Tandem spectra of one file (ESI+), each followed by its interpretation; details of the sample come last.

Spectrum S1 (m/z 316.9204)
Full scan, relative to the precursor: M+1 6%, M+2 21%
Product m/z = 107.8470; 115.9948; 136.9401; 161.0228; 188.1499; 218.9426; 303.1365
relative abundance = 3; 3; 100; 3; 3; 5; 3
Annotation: Reads as inorganic or metal-containing ion. RT = 398 s Collision energy 35.

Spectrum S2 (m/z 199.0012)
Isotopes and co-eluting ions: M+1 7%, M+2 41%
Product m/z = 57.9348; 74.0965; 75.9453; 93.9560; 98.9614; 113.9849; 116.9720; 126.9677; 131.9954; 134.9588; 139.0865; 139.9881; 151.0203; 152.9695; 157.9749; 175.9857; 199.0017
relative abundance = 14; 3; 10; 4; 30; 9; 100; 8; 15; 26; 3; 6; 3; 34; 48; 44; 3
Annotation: Reads as inorganic or metal-containing ion. RT = 398 s Collision energy 35.

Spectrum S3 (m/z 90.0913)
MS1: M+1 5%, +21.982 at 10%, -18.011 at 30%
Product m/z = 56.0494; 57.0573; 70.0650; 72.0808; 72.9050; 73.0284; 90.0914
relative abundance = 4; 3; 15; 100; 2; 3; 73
ann = C3H6N+ loss of CH6O; -; -; C4H10N+ loss of H2O; -; -; C4H12NO+ precursor
Annotation: [M+H]+ of C4H11NO; a weak lead is Dimethylethanolamine, CN(C)CCO or something close to it. Likely class: Organonitrogen compounds. RT = 398 s Collision energy 35.
Candidates for C4H11NO [M+H]+, with the chance of each: Dimethylethanolamine, CN(C)CCO 45%; none of these 55%

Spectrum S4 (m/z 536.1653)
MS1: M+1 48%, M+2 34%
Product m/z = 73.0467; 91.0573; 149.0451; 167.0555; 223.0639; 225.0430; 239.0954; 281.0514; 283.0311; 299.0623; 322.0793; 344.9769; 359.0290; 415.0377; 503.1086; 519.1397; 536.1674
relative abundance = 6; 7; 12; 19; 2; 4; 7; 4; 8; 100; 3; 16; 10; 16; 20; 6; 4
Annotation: Reads as siloxane background ion. RT = 399 s Collision energy 35.

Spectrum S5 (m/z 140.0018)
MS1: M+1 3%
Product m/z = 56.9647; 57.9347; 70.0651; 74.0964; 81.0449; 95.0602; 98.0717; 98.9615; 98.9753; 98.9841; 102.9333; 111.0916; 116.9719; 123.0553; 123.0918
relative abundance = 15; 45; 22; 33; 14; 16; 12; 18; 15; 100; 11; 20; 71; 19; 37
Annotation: Reads as inorganic or metal-containing ion. RT = 399 s Collision energy 35.

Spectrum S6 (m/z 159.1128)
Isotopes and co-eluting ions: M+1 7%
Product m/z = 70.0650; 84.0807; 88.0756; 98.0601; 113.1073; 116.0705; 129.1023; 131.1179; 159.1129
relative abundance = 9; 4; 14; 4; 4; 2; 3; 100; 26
ann = C4H8N+ loss of C3H7NO2; -; C4H10NO+ loss of C3H5NO; -; C6H13N2+ loss of CH2O2; -; -; C6H15N2O+ loss of CO; C7H15N2O2+ precursor
Annotation: [M+H]+ of C7H14N2O2, probably 4-(2-hydroxyethyl)piperazine-1-carbaldehyde, O=CN1CCN(CCO)CC1. Likely class: Diazinanes. RT = 399 s Collision energy 35.
Candidates for C7H14N2O2 [M+H]+, with the chance of each: 4-(2-hydroxyethyl)piperazine-1-carbaldehyde, O=CN1CCN(CCO)CC1 74%; 1-(2-hydroxyethyl)-3-methylpiperazin-2-one, CC1NCCN(CCO)C1=O 3%; none of these 23%

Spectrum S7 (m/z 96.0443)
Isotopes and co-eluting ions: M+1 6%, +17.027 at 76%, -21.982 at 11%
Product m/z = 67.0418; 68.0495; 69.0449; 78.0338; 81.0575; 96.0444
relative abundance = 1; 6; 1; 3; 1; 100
ann = -; C4H6N+ loss of CO; -; C5H4N+ loss of H2O; -; C5H6NO+ precursor
Annotation: Likely formula C5H5NO ([M+H]+, ion C5H6NO+). A better scan would help confirm this. RT = 399 s Collision energy 35.
Candidates for C5H5NO [M+H]+, with the chance of each: 3-hydroxypyridine, Oc1cccnc1 28%; 2-Pyridone, O=c1cccc[nH]1 10%; 4-Pyridinol, O=c1cc[nH]cc1 9%; none of these 53%

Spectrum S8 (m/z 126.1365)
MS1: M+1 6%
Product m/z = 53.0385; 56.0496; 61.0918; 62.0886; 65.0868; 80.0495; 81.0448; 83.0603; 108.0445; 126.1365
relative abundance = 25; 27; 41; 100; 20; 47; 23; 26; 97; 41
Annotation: Unknown. RT = 401 s Collision energy 35.

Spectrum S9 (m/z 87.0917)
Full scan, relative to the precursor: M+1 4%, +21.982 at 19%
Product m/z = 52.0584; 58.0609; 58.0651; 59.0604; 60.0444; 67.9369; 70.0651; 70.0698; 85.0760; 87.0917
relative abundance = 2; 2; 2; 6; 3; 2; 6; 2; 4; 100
ann = -; -; C3H8N+ loss of CH3N; C2H7N2+ loss of C2H4; -; -; C4H8N+ loss of NH3; -; -; C4H11N2+ precursor
Annotation: [M+H]+ of C4H10N2; a weak lead is Piperazine, C1CNCCN1 or something close to it. RT = 402 s Collision energy 35.
Candidates for C4H10N2 [M+H]+, with the chance of each: Piperazine, C1CNCCN1 45%; none of these 55%

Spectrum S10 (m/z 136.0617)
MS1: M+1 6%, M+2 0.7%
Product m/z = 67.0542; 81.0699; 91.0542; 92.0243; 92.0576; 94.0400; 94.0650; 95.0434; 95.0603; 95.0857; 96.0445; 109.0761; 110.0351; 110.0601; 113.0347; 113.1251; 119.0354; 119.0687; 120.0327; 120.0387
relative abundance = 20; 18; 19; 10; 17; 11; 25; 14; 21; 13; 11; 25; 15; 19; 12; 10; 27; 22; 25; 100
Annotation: Composition C5H6N5+; not identified further. Much of the strong signal is not assigned to this ion. RT = 403 s Collision energy 35.

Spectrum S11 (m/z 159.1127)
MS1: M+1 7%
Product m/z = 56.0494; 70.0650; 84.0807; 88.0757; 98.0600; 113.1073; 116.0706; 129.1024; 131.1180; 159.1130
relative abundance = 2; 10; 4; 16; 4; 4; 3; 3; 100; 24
ann = -; C4H8N+ loss of C3H7NO2; -; C4H10NO+ loss of C3H5NO; C5H8NO+ loss of C2H7NO; C6H13N2+ loss of CH2O2; -; -; C6H15N2O+ loss of CO; C7H15N2O2+ precursor
Annotation: [M+H]+ of C7H14N2O2, probably 4-(2-hydroxyethyl)piperazine-1-carbaldehyde, O=CN1CCN(CCO)CC1. Likely class: Diazinanes. RT = 404 s Collision energy 35.
Candidates for C7H14N2O2 [M+H]+, with the chance of each: 4-(2-hydroxyethyl)piperazine-1-carbaldehyde, O=CN1CCN(CCO)CC1 74%; 1-(2-hydroxyethyl)-3-methylpiperazin-2-one, CC1NCCN(CCO)C1=O 3%; none of these 23%

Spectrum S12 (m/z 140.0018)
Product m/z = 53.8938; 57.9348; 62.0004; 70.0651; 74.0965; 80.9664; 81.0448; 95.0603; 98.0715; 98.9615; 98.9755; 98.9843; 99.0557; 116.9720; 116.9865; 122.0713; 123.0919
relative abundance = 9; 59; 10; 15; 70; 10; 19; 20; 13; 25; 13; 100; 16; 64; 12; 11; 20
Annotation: Reads as inorganic or metal-containing ion. RT = 404 s Collision energy 35.

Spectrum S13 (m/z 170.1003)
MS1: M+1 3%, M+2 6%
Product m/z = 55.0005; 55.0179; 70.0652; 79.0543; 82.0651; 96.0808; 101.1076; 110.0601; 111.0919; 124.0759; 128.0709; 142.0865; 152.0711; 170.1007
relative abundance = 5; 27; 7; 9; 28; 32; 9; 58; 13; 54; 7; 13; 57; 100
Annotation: Fragments with one fitting formula: 96.0808 C6H10N+, 82.0651 C5H8N+, 79.0543 C6H7+, 70.0652 C4H8N+. RT = 404 s Collision energy 35.

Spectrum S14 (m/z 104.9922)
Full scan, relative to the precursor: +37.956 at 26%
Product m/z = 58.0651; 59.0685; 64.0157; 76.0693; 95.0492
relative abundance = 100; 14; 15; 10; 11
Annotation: Unknown. RT = 404 s Collision energy 35.

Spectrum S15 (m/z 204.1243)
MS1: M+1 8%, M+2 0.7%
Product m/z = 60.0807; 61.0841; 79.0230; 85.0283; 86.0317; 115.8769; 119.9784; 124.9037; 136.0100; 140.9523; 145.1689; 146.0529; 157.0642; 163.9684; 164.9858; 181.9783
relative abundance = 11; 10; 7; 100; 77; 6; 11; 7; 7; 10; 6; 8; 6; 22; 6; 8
ann = C3H10N+; -; -; C4H5O2+; -; -; -; -; -; -; -; -; -; -; -; -
Annotation: Ion formula probably C9H18NO4+. RT = 404 s Collision energy 35.
Candidates for C9H18NO4 [M]+, with the chance of each: Acetylcarnitine, CC(=O)OC(CC(=O)O)C[N+](C)(C)C 36%; none of these 64%

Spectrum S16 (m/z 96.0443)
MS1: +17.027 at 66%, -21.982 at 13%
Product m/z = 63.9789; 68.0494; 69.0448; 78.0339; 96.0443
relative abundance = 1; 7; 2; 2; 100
ann = -; C4H6N+ loss of CO; -; C5H4N+ loss of H2O; C5H6NO+ precursor
Annotation: Likely formula C5H5NO ([M+H]+, ion C5H6NO+). A better scan would help confirm this. RT = 404 s Collision energy 35.
Candidates for C5H5NO [M+H]+, with the chance of each: 3-hydroxypyridine, Oc1cccnc1 21%; 4-Pyridinol, O=c1cc[nH]cc1 5%; 2-Pyridone, O=c1cccc[nH]1 3%; none of these 71%

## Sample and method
Organism or sample type: Homo sapiens
MS platform: Thermo Orbitrap Fusion Lumos Tribrid
Study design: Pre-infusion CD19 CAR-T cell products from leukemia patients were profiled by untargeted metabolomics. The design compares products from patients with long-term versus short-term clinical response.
Material: pre-infusion CD19 CAR-T cells
Clinical group: leukemia
Method: HILIC positive mode
Sample: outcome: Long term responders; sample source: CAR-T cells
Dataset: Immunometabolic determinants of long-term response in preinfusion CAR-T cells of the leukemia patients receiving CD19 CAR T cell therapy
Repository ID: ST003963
